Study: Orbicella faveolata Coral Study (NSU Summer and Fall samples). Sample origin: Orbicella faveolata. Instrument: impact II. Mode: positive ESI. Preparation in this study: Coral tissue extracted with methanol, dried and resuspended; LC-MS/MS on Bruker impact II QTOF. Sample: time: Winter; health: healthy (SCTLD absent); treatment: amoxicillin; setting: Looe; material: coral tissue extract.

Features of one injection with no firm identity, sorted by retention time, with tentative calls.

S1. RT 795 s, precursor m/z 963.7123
**Other peaks, below 15%** 86.096, 105.110, 125.000, 184.073, 438.298, 484.367
**Main peaks, above 15% of base peak** 104.107 [C5H14NO+], 482.360 [C24H53NO6P+], 483.364, 963.711 [precursor]
Annotation?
Best ion formula, uncertain: C48H105N2O12P2+. Estimated probability 0.89.

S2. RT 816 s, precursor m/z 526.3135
**Other peaks, below 15%** 71.086 [C5H11+], 85.101 [C6H13+], 95.086 [C7H11+], 173.021 [C3H10O6P+], 354.299 [C21H40NO3+], 508.302 [C24H47NO8P+ (loss of H2O)], 526.313 [precursor]
**Main peaks, above 15% of base peak** 88.040 [C3H6NO2+], 98.984 [H4O4P+], 106.050 [C3H8NO3+], 155.010 [C3H8O5P+], 341.304 [C21H41O3+], 342.308, 421.270 [C21H42O6P+]
Which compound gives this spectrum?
Tentatively the lipid LPS 18:0 (C24H48NO9P, [M+H]+). Estimated probability 0.68.

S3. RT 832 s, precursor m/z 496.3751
**Other peaks, below 15%** 71.073, 87.100, 98.984 [H4O4P+], 105.110, 144.102, 166.063 [C5H13NO3P+], 185.076, 409.295, 496.375 [precursor]
**Main peaks, above 15% of base peak** 86.097 [C5H12N+], 104.107 [C5H14NO+], 125.000 [C2H6O4P+], 184.073, 236.149
What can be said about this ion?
Probably LPC O-17:0, C25H54NO6P, as [M+H]+. Estimated probability 0.76.

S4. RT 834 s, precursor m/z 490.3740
**Other peaks, below 15%** 73.029, 86.097 [C5H12N+], 105.110, 133.105
**Main peaks, above 15% of base peak** 104.107 [C5H14NO+], 132.102 [C6H14NO2+], 490.372 [precursor]
What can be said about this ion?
Likely LDGCC 16:0, CCCCCCCCCCCCCCCC(=O)OCC(O)COC(OCC[N+](C)(C)C)C(=O)[O-] or a close isomer (C26H51NO7, [M+H]+). Estimated probability 0.84.
Ranked candidates for C26H51NO7 [M+H]+: LDGCC 16:0, CCCCCCCCCCCCCCCC(=O)OCC(O)COC(OCC[N+](C)(C)C)C(=O)[O-] (0.84) | not listed (0.16)

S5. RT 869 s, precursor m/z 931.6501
**Other peaks, below 15%** 142.026, 155.010 [C3H8O5P+], 198.052, 295.319, 313.329, 392.294, 448.319 [C23H47NO5P+], 449.322, 468.338, 931.650 [precursor]
**Main peaks, above 15% of base peak** 294.315 [C20H40N+], 312.326 [C20H42NO+], 466.329 [C23H49NO6P+], 467.332
Which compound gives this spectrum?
Best ion formula, uncertain: C46H97N2O12P2+. Estimated probability 0.80.

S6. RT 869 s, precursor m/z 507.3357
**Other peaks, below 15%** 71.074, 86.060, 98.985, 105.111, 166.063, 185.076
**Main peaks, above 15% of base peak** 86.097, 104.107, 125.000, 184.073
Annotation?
By mass alone: 104.107 C5H14NO+, 86.097 C5H12N+.

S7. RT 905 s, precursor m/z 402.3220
**Other peaks, below 15%** 85.029, 137.064, 358.296 [C21H36N5+ (loss of C2H4O)]
**Main peaks, above 15% of base peak** 136.061 [C5H6N5+], 402.322 [precursor]
Which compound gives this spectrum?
Ion C23H40N5O+, likely [M+H]+ of C23H39N5O; structure open. Estimated probability 0.86.
Ranked candidates for C23H39N5O [M+H]+: CCCCCCCCCCCCCCCCCC(=O)Nc1ncnc2nc[nH]c12 (in silico) (0.20) | not listed (0.80)

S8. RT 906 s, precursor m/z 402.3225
**Other peaks, below 15%** 85.029
**Main peaks, above 15% of base peak** 136.061 [C5H6N5+], 402.322 [precursor]
Best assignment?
Ion C23H40N5O+, likely [M+H]+ of C23H39N5O; structure open. This scan alone may not settle the call. Estimated probability 0.91.
Ranked candidates for C23H39N5O [M+H]+: CCCCCCCCCCCCCCCCCC(=O)Nc1ncnc2nc[nH]c12 (in silico) (0.18) | not listed (0.82)

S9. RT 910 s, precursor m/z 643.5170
**Other peaks, below 15%** 81.070 [C6H9+], 95.085 [C7H11+], 119.086 [C9H11+], 263.256, 264.267, 501.486
**Main peaks, above 15% of base peak** 262.253 [C18H32N+], 280.263 [C18H34NO+], 500.483 [C34H62NO+], 518.491 [C34H64NO2+], 519.496, 520.506, 625.504, 643.515 [precursor]
What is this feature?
Tentatively CCCCCCCCCC=CCCC=CC(O)C(COP(=O)(O)CCN)NC(=O)CCCCCCCCCCCCCCC or a related isomer (C36H71N2O5P, [M+H]+). Estimated probability 0.64.
Ranked candidates for C36H71N2O5P [M+H]+: CCCCCCCCCC=CCCC=CC(O)C(COP(=O)(O)CCN)NC(=O)CCCCCCCCCCCCCCC (0.64) | not listed (0.36)

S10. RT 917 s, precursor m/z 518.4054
**Other peaks, below 15%** 86.097, 105.111
**Main peaks, above 15% of base peak** 104.107 [C5H14NO+], 132.102 [C6H14NO2+], 518.404 [precursor]
Which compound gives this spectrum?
Tentatively LDGCC 18:0, CCCCCCCCCCCCCCCCCC(=O)OCC(O)COC(OCC[N+](C)(C)C)C(=O)[O-] or a related isomer (C28H55NO7, [M+H]+). Estimated probability 0.61.
Ranked candidates for C28H55NO7 [M+H]+: LDGCC 18:0, CCCCCCCCCCCCCCCCCC(=O)OCC(O)COC(OCC[N+](C)(C)C)C(=O)[O-] (0.61) | not listed (0.39)

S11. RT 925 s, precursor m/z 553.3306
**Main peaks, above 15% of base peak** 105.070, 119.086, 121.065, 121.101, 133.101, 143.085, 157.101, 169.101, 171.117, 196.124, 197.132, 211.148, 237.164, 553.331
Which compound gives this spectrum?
Formula candidates: C37H45O4+ (91% of fragment height). Assuming C37H45O4+: fragment formulas: 237.164 C18H21+, 211.148 C16H19+, 171.117 C13H15+, 169.101 C13H13+, 157.101 C12H13+, 143.085 C11H11+, 133.101 C10H13+, 121.101 C9H13+, 121.065 C8H9O+, 119.086 C9H11+, 105.070 C8H9+.

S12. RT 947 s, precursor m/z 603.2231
**Other peaks, below 15%** 482.208 [C29H28N3O4+], 500.216, 528.210
**Main peaks, above 15% of base peak** 498.203 [C29H28N3O5+], 499.210, 527.207 [C33H27N4O3+ (loss of C2H4O3)], 603.222 [precursor]
Identity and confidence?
Best ion formula, uncertain: C35H31N4O6+. Estimated probability 0.57.
Ranked candidates for C35H30N4O6 [M+H]+: C=CC1=C(C)C2=NC1=CC1=C(C)C3=C(O)C(O)(C(=O)OC)C(=C4N=C(C=c5[nH]c(c(C=C)c5C)=C2)C(C)=C4C=CC(=O)O)C3=N1 (0.46) | not listed (0.54)

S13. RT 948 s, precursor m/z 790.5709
**Other peaks, below 15%** 71.086, 85.101, 86.097 [C5H12N+], 99.117, 125.000, 185.076, 585.522, 607.505, 731.499, 732.501, 788.616
**Main peaks, above 15% of base peak** 146.981 [C2H5NaO4P+], 184.073, 790.571 [precursor]
What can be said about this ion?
Best ion formula, uncertain: C44H82NNaO7P+. Class: Glycerophospholipids. Estimated probability 0.74.

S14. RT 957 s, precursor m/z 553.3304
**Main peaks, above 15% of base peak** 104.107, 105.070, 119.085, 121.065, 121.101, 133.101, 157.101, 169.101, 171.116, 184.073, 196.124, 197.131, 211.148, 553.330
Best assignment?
By mass alone: 171.116 C13H15+, 169.101 C13H13+, 157.101 C12H13+, 133.101 C10H13+, 121.101 C9H13+, 119.085 C9H11+, 105.070 C8H9+, 104.107 C5H14NO+.

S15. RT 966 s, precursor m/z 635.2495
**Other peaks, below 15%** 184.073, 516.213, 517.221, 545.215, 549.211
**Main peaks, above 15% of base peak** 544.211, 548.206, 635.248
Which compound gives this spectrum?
Formula candidates: C35H39O11+ (100% of fragment height).
